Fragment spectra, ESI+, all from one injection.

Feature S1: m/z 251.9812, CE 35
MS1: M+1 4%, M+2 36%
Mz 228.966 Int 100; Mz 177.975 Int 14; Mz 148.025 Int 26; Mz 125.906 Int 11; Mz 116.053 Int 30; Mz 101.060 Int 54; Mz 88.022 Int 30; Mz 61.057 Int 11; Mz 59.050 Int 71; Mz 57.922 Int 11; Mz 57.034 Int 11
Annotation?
Unassigned. tR 1185 s.

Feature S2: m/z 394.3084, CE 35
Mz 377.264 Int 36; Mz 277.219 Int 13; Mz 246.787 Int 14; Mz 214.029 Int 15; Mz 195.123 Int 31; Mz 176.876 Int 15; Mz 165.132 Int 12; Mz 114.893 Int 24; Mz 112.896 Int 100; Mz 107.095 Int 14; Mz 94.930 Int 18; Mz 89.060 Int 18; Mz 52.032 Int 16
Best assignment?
Composition C22H45KNO2+; not identified further. This ion alone may not settle the call. Much of the strong signal is not assigned to this ion. The spectrum may be mixed. tR 1185 s.

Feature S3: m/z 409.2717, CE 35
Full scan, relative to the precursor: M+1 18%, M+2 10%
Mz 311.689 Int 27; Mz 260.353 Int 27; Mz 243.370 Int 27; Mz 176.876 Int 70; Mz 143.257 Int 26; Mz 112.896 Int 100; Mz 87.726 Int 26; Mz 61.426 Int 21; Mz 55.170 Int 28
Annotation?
Composition C22H42KO4+; not identified further. This ion alone may not settle the call. Much of the strong signal is not assigned to this ion. tR 1185 s.

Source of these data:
Source: Vibrio cholerae
Acquired on: Thermo Fusion Orbitrap
Sample: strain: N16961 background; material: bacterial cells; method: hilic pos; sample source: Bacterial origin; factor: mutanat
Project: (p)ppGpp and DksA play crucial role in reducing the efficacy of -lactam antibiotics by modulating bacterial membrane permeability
